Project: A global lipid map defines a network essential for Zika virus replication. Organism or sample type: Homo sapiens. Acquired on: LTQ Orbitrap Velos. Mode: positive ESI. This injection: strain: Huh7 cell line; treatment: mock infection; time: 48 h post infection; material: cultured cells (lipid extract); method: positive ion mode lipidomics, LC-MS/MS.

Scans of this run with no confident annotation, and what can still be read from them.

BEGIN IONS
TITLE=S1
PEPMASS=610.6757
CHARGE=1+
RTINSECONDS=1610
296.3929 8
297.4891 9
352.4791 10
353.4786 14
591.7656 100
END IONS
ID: Ion formula probably C41H86NO+. What was isolated is the M+2 isotope of that ion.

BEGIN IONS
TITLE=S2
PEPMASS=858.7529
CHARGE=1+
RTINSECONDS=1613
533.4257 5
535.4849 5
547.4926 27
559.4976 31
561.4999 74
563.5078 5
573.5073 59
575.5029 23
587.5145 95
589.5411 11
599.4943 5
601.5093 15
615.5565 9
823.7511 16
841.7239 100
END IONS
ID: Ion formula probably C54H100NO6+. A better scan would help confirm this.
Peaks: 547.4926 = C32H67O6+; 559.4976 = C36H65NO3+•; 573.5073 = C34H69O6+; 575.5029 = C37H67O4+; 589.5411 = C35H73O6+; 615.5565 = C37H75O6+

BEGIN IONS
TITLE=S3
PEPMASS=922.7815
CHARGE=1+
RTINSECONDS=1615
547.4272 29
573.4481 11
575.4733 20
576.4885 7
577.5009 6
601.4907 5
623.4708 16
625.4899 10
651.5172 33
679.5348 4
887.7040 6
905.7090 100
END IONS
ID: Ion formula probably C59H104NO6+.

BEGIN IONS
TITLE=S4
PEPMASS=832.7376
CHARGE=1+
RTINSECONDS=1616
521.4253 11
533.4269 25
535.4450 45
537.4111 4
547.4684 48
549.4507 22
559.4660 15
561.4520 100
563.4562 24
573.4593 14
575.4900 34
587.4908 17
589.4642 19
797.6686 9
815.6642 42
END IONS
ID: The ion is C52H98NO6+.

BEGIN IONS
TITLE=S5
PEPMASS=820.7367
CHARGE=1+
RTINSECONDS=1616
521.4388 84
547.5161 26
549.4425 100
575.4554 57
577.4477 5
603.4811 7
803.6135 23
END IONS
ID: Ion formula probably C51H98NO6+. A better scan would help confirm this.

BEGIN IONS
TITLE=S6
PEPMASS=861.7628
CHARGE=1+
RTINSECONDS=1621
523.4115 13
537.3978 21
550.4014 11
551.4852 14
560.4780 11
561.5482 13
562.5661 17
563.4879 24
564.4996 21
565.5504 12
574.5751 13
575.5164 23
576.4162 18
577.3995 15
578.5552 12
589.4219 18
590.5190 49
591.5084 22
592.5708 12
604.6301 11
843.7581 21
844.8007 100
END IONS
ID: Ion formula probably C53H101N2O6+. This ion alone may not settle the call.

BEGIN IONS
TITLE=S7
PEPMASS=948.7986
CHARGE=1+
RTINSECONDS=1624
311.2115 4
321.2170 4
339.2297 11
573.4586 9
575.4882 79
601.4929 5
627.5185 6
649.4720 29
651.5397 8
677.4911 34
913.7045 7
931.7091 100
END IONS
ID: Ion formula probably C61H106NO6+. Much of the strong signal is not assigned to this ion.

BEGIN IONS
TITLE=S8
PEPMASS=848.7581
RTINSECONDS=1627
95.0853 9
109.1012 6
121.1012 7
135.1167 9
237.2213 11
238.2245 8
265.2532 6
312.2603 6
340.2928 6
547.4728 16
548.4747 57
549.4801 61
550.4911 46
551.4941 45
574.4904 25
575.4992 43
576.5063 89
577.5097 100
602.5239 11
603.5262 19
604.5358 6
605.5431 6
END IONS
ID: Ion formula probably C53H100NO6+. What was isolated is the M+2 isotope of that ion.
